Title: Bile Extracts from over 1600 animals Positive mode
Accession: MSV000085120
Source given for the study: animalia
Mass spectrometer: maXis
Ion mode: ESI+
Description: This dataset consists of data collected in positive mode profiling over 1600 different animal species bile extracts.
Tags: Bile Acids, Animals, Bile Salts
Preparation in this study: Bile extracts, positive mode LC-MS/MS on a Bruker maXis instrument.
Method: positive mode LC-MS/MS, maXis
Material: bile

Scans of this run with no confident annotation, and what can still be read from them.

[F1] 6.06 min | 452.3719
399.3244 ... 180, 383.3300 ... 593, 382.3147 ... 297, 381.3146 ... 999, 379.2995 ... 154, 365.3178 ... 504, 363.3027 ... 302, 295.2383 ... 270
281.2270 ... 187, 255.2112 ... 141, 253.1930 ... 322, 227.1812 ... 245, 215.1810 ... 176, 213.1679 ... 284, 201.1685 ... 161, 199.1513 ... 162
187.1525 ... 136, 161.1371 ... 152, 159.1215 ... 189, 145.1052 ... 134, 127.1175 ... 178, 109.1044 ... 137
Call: Likely formula C27H46O4 ([M+NH4]+, ion C27H50NO4+). Much of the strong signal is not assigned to this ion.

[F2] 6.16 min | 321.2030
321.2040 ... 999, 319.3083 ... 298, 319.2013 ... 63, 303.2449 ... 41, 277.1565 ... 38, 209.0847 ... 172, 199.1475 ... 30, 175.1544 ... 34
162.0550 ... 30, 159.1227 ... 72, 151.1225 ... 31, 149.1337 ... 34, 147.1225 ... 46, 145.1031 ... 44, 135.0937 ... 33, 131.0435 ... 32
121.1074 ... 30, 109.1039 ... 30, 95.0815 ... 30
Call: Ion formula probably C17H30NaO4+. A better scan would help confirm this.

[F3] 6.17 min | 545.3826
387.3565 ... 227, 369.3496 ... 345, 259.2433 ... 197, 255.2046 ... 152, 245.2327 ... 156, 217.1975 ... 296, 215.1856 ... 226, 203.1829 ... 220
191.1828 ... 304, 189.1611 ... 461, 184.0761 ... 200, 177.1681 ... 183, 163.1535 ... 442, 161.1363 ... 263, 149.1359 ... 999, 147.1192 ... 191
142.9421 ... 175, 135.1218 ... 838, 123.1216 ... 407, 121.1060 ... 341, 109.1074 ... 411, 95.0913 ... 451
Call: Ion formula probably C33H53O6+. A better scan would help confirm this. Much of the strong signal is not assigned to this ion.

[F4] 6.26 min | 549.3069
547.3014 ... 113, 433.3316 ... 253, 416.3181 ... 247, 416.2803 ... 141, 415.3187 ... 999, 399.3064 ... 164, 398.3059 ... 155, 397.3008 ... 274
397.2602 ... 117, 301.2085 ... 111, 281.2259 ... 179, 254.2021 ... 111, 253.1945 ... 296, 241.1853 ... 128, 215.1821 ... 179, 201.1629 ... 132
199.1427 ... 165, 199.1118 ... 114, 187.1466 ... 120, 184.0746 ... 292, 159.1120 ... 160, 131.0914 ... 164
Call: Composition C27H49O9S+; not identified further.

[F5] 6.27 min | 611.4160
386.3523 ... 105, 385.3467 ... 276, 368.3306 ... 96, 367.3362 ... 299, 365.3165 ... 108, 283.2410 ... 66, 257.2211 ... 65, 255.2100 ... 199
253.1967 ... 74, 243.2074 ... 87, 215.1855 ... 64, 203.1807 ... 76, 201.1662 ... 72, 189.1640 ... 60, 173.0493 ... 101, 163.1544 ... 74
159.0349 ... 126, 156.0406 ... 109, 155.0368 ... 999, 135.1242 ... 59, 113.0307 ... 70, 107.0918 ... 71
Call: Small ions: 163.1544 C6H19N4O+. No confident formula. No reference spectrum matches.

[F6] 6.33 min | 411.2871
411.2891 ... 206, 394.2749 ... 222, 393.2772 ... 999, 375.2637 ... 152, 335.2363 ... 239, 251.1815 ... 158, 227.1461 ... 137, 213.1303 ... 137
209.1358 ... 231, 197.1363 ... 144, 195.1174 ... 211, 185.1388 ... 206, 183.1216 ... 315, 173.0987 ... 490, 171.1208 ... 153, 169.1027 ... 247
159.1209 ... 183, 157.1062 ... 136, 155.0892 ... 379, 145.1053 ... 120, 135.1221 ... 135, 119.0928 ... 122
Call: Ion formula probably C27H39O3+. A better scan would help confirm this. Much of the strong signal is not assigned to this ion.

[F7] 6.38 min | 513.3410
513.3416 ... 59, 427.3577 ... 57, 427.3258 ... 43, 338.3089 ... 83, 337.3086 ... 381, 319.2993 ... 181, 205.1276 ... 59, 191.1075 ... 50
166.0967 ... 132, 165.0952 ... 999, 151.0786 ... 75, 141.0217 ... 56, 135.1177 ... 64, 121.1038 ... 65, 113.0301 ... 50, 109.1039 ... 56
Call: Precursor loses C6H8O6 to 337.3086. Small ions: 135.1177 C10H15+. No confident formula. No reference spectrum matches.

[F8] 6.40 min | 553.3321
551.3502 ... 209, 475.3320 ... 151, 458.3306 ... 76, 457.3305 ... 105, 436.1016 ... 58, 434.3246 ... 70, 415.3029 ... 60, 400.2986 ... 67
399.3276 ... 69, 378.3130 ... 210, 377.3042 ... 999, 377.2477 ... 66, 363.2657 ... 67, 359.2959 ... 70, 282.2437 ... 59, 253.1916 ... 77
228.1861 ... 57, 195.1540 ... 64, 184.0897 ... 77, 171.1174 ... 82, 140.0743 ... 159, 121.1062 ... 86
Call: [M+H]+ of C30H48O9; a weak lead is lithocholoyl-3-O-(beta-glucuronate), CC(CCC(=O)O)C1CCC2C3CCC4CC(OC5OC(C(=O)O)C(O)C(O)C5O)CCC4(C)C3CCC12C or something close to it. This ion alone may not settle the call.
Fragment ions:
- 457.3305: C29H45O4+ (loss of CH4O5)
- 415.3029: C23H43O6+
- 399.3276: C27H43O2+
- 377.3042: C24H41O3+
- 359.2959: C24H39O2+
- 171.1174: C13H15+
